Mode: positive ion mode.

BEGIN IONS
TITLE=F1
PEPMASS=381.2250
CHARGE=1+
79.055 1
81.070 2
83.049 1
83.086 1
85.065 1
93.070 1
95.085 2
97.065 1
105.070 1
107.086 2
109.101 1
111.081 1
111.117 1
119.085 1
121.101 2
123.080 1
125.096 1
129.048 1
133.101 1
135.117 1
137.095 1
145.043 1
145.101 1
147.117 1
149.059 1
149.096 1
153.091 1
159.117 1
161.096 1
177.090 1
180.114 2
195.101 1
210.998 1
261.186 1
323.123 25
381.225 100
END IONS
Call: Ion formula C19H34NaO6+; adduct and structure open. This ion alone may not settle the call. RT 613 s.

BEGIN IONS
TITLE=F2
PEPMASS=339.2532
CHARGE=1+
83.086 3
85.065 3
95.049 96 C6H7O+
105.070 2
107.086 2
109.101 6 C8H13+
113.060 100 C6H9O2+
119.086 6 C9H11+
121.101 24 C9H13+
127.112 4
133.101 3
143.086 2
145.101 7 C11H13+
147.081 3
159.117 4 C12H15+
161.096 2
161.133 5 C12H17+
163.112 5 C11H15O+
165.091 2
175.148 3
185.133 10 C14H17+
203.143 15
221.154 52 C14H21O2+
239.164 22 C14H23O3+
END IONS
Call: Likely formula C20H34O4 ([M+H]+, ion C20H35O4+). RT 614 s.

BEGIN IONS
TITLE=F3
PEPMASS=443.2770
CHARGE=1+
103.075 100 C5H11O2+
119.085 2
131.107 34 C7H15O2+
201.052 75 C5H14O6P+
331.152 4
END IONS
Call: Tentative composition C20H44O8P+. RT 614 s.

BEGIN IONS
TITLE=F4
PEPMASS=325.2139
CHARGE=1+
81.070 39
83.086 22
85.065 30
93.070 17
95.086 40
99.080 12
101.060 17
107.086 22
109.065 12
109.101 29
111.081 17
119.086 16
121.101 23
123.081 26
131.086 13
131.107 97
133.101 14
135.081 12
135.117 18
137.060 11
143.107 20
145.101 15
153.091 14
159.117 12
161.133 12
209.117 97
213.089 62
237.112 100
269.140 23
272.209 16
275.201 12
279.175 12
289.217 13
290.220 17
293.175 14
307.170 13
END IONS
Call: By mass alone: 161.133 C12H17+, 159.117 C12H15+, 153.091 C9H13O2+, 145.101 C11H13+, 143.107 C8H15O2+, 137.060 C8H9O2+, 135.117 C10H15+, 135.081 C9H11O+, 133.101 C10H13+, 131.107 C7H15O2+, 131.086 C10H11+, 123.081 C8H11O+, 121.101 C9H13+, 119.086 C9H11+, 111.081 C7H11O+, 109.101 C8H13+, 109.065 C7H9O+, 107.086 C8H11+, 101.060 C5H9O2+, 99.080 C6H11O+, 95.086 C7H11+, 93.070 C7H9+, 85.065 C5H9O+, 83.086 C6H11+, 81.070 C6H9+. RT 615 s.

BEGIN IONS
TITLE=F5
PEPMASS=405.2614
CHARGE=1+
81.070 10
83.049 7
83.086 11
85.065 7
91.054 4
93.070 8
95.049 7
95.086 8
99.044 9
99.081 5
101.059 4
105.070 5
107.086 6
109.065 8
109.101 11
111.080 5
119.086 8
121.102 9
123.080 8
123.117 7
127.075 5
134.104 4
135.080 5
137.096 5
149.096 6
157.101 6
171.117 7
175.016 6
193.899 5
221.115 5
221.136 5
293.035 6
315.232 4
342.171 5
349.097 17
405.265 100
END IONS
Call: By mass alone: 171.117 C13H15+, 157.101 C12H13+, 149.096 C10H13O+, 137.096 C9H13O+, 135.080 C9H11O+, 127.075 C7H11O2+, 123.080 C8H11O+, 119.086 C9H11+, 111.080 C7H11O+, 109.101 C8H13+, 109.065 C7H9O+, 107.086 C8H11+, 105.070 C8H9+, 101.059 C5H9O2+, 99.081 C6H11O+, 99.044 C5H7O2+, 95.086 C7H11+, 95.049 C6H7O+, 93.070 C7H9+, 91.054 C7H7+, 85.065 C5H9O+, 83.086 C6H11+, 83.049 C5H7O+, 81.070 C6H9+. Commonly read as 91.054 (benzyl or tropylium), though other structures fit. RT 615 s.

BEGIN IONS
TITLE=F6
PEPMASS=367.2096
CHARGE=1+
79.054 17 C6H7+
80.948 31
81.070 34 C6H9+
85.101 44 C6H13+
89.060 19 C4H9O2+
93.070 22 C7H9+
95.086 70 C7H11+
96.089 27
101.071 36
103.039 17 C4H7O3+
105.070 24 C8H9+
107.085 37 C8H11+
109.102 38 C8H13+
119.086 28 C9H11+
121.101 24 C9H13+
123.081 28 C8H11O+
133.101 27 C10H13+
135.117 18 C10H15+
137.096 19 C9H13O+
139.112 17 C9H15O+
145.101 19 C11H13+
167.107 35 C10H15O2+
173.133 16 C13H17+
185.117 83 C10H17O3+
186.121 100
199.133 40 C11H19O3+
200.137 44
201.149 44 C11H21O3+
202.152 63
214.152 18
227.164 41 C13H23O3+
228.168 82
271.206 19
303.235 24
349.256 22
367.208 41 C18H32NaO6+ (precursor)
END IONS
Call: Tentative composition C18H32NaO6+. This ion alone may not settle the call. RT 616 s.

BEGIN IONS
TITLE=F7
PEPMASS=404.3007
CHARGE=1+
81.070 23 C6H9+
83.086 17 C6H11+
85.065 15 C5H9O+
93.070 14 C7H9+
95.049 7 C6H7O+
95.086 26 C7H11+
97.065 9 C6H9O+
99.080 17 C6H11O+
105.070 7 C8H9+
107.086 23 C8H11+
109.065 7 C7H9O+
109.101 18 C8H13+
111.044 15 C6H7O2+
111.081 8 C7H11O+
113.060 27 C6H9O2+
119.086 9 C9H11+
121.101 32 C9H13+
123.117 9 C9H15+
125.060 16 C7H9O2+
135.117 16 C10H15+
139.112 56 C9H15O+
141.091 7 C8H13O2+
151.097 14 C6H15O4+
153.055 27 C8H9O3+
153.091 8 C9H13O2+
157.123 40 C9H17O2+
161.081 7 C7H13O4+
161.096 7 C11H13O+
163.148 20 C12H19+
219.210 8 C16H27+
223.170 10
251.165 9
269.175 100
287.186 24 C15H27O5+
369.240 16
372.223 70
END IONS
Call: Tentative composition C21H42NO6+. A better scan would help confirm this. RT 617 s.

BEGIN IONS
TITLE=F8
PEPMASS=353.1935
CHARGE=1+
80.948 8
81.070 9 C6H9+
83.086 5 C6H11+
85.065 5 C5H9O+
89.060 7 C4H9O2+
90.977 6
93.070 8 C7H9+
95.086 19 C7H11+
97.101 4 C7H13+
105.033 7 C7H5O+
105.070 7 C8H9+
107.085 9 C8H11+
109.065 5 C7H9O+
109.101 12 C8H13+
117.055 11 C5H9O3+
119.085 9 C9H11+
121.101 8 C9H13+
123.080 6 C8H11O+
123.117 5 C9H15+
125.096 5 C8H13O+
133.086 6 C6H13O3+
133.101 9 C10H13+
135.080 6 C9H11O+
135.117 9 C10H15+
137.095 5 C9H13O+
145.101 6 C11H13+
147.117 7 C11H15+
149.132 6 C11H17+
153.090 5 C9H13O2+
161.133 8 C12H17+
167.107 4 C10H15O2+
175.147 6 C13H19+
335.202 5
335.239 7
336.283 7
353.193 100 C17H30NaO6+ (precursor)
END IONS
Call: Tentative composition C17H30NaO6+. This ion alone may not settle the call. RT 617 s.

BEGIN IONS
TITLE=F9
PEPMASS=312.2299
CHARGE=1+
81.070 6 C6H9+
83.086 5 C6H11+
89.060 5
91.054 7 C7H7+
93.070 6 C7H9+
95.086 13 C7H11+
98.097 8
98.984 100 H4O4P+
105.070 6 C8H9+
107.086 8 C8H11+
109.101 9 C8H13+
121.101 9 C9H13+
123.117 5 C9H15+
126.091 19
133.101 5 C10H13+
135.117 4 C10H15+
149.096 6 C10H13O+
149.133 7 C11H17+
151.112 4 C10H15O+
155.047 12 C4H12O4P+
161.133 5 C12H17+
177.091 19
186.186 4 C11H24NO+
199.112 14
211.110 8 C8H20O4P+
217.196 6
219.174 11
235.206 5
239.149 6
259.206 5
266.162 6
277.217 32
280.232 5
294.156 4
295.226 12
312.232 20 C14H35NO4P+ (precursor)
END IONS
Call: Tentative composition C14H35NO4P+. RT 617 s.

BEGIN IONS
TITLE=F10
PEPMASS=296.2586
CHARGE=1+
79.054 10 C6H7+
81.070 20 C6H9+
83.086 16 C6H11+
91.054 4
93.070 12 C7H9+
95.086 16 C7H11+
97.101 61 C7H13+
107.086 30 C8H11+
109.101 17 C8H13+
111.081 3
119.085 4
121.101 8 C9H13+
123.117 7 C9H15+
125.096 93 C8H13O+
127.112 11 C8H15O+
133.101 3
135.081 23 C9H11O+
135.117 9 C10H15+
137.133 3
139.112 4
143.107 3
147.117 3
149.133 4
153.091 21 C9H13O2+
153.127 3
157.123 9 C9H17O2+
161.096 17 C11H13O+
169.122 5 C10H17O2+
171.102 5
185.117 8
203.128 100
243.211 6 C18H27+ (2 H2O + NH3 lost)
261.221 10 C18H29O+ (H2O + NH3 lost)
278.248 4
279.232 22 C18H31O2+ (NH3 lost)
296.260 5 C18H34NO2+ (precursor)
END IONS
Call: Ion formula C18H34NO2+; adduct and structure open. RT 618 s.

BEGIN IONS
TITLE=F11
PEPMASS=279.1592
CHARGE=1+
79.054 9 C6H7+
81.070 11 C6H9+
83.086 16 C6H11+
93.070 9 C7H9+
95.085 8 C7H11+
97.101 60 C7H13+
107.086 44 C8H11+
109.101 9 C8H13+
111.080 7 C7H11O+
111.117 5 C8H15+
119.085 5 C9H11+
121.101 7 C9H13+
125.096 100 C8H13O+
135.080 25 C9H11O+
135.117 8 C10H15+
145.101 4 C11H13+
149.024 9 C8H5O3+
149.042 7
151.112 5 C10H15O+
153.091 27 C9H13O2+
157.123 10 C9H17O2+
159.117 8 C12H15+
163.058 15
171.102 5 C9H15O3+
175.148 5 C13H19+
177.074 12
177.128 6 C12H17O+
185.117 8 C10H17O3+ (C6H6O lost)
191.089 9
201.164 9 C15H21+ (CH2O4 lost)
203.128 66 C10H19O4+ (C6H4 lost)
205.104 8
219.119 7
219.175 54
247.169 16
261.185 5
END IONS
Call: Tentatively 1-O-methyl 9-O-phenyl nonanedioate, COC(=O)CCCCCCCC(=O)Oc1ccccc1 or a related isomer (C16H22O4, [M+H]+). RT 620 s.
Candidates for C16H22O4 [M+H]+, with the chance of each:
- 1-O-methyl 9-O-phenyl nonanedioate, COC(=O)CCCCCCCC(=O)Oc1ccccc1 (0.30)
- not listed (0.70)

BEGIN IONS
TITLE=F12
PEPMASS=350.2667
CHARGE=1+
81.070 15 C6H9+
83.086 8 C6H11+
93.070 13 C7H9+
95.086 21 C7H11+
97.065 11 C6H9O+
101.060 91 C5H9O2+
102.063 32
103.064 21
107.086 13 C8H11+
109.101 12 C8H13+
115.039 8 C5H7O3+
119.086 10 C9H11+
123.117 8 C9H15+
126.091 9 C7H12NO+
129.055 52 C6H9O3+
130.058 28
131.059 23
135.117 26 C10H15+
136.120 8
153.128 26 C10H17O+
154.131 17
155.134 11
171.137 19 C10H19O2+
185.154 22 C11H21O2+
186.157 19
187.160 16
215.127 20
227.180 9 C17H23+
255.174 12
273.184 20
287.201 22
305.191 9
315.196 11
315.232 10
333.208 14
350.268 100 C19H37NNaO3+ (precursor)
END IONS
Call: Tentative composition C19H37NNaO3+. This ion alone may not settle the call. RT 621 s.

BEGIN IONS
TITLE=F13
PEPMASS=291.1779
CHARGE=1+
81.070 2 C6H9+
83.086 5 C6H11+
85.065 4 C5H9O+
85.101 3 C6H13+
89.060 8
95.086 3 C7H11+
97.101 4 C7H13+
107.085 3 C8H11+
109.101 3 C8H13+
119.086 2 C9H11+
121.101 3 C9H13+
126.091 2
135.117 2 C10H15+
145.101 2 C11H13+
147.117 4 C11H15+
149.042 3 C9H9S+
151.097 5
157.101 3 C12H13+
161.042 6 C10H9S+
163.058 4 C10H11S+
175.058 9 C11H11S+
177.073 3 C11H13S+
187.149 3 C14H19+
189.073 15 C12H13S+
191.089 4 C12H15S+
203.089 15 C13H15S+ (C5H12O lost)
213.164 3 C16H21+ (C2H6OS lost)
217.105 12 C14H17S+ (C4H10O lost)
231.120 6 C15H19S+ (C3H8O lost)
231.175 7 C16H23O+ (C2H4S lost)
233.153 2
245.191 4 C17H25O+ (CH2S lost)
255.174 2 C18H23O+ (H4S lost)
273.185 11
273.220 3
291.177 100 C18H27OS+ (precursor)
END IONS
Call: Tentative composition C18H27OS+. A better scan would help confirm this. RT 622 s.

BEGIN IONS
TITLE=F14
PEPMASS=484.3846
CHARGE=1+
83.086 3
85.101 23 C6H13+
87.044 3
89.060 100 C4H9O2+
99.117 2
117.091 4 C6H13O2+
133.086 54 C6H13O3+
141.164 3
177.112 17 C8H17O4+
185.190 2
221.138 3
229.216 9 C14H29O2+
273.242 5
283.175 2
327.202 8 C14H31O8+
467.359 15 C24H51O8+ (NH3 lost)
END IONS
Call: Tentatively CCCCCCCCCCOCCOCCOCCOCCOCCOCCOCCO or a related isomer (C24H50O8, [M+NH4]+). Likely class: Organooxygen compounds. RT 625 s.
Candidates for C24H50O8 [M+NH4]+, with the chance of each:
- CCCCCCCCCCOCCOCCOCCOCCOCCOCCOCCO (0.66)
- not listed (0.34)

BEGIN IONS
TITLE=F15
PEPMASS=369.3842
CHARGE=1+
86.097 3
95.086 3
324.326 100 C21H42NO+ (C2H7N lost)
369.384 67 C23H49N2O+ (precursor)
END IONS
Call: [M+H]+ of C23H48N2O; probably Stearamidopropyl dimethylamine, CCCCCCCCCCCCCCCCCC(=O)NCCCN(C)C or a near isomer. Likely class: Fatty Acyls. RT 625 s.
Candidates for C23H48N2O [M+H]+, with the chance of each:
- Stearamidopropyl dimethylamine, CCCCCCCCCCCCCCCCCC(=O)NCCCN(C)C (0.81)
- not listed (0.19)

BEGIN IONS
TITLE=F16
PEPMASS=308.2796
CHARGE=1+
85.101 15 C6H13+
89.060 77
107.070 5 C4H11O3+
133.086 17
151.097 100 C6H15O4+
291.253 6 C16H35O4+ (NH3 lost)
END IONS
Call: Tentatively 2-[2-(2-decoxyethoxy)ethoxy]ethanol, CCCCCCCCCCOCCOCCOCCO or a related isomer (C16H34O4, [M+NH4]+). Likely class: Organooxygen compounds. RT 626 s.
Candidates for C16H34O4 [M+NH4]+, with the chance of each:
- 2-[2-(2-decoxyethoxy)ethoxy]ethanol, CCCCCCCCCCOCCOCCOCCO (0.56)
- 2-[2-[2-(8-methylnonoxy)ethoxy]ethoxy]ethanol, CC(C)CCCCCCCOCCOCCOCCO (0.11)
- not listed (0.33)

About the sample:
Source given for the study: environmental samples
Mass spectrometer: Q Exactive
Material: reef water dissolved organic matter
Setting: coral reef
Study: Moorea2021 Diel PearlJam Recharge
Keywords: Coral reefs, DOM
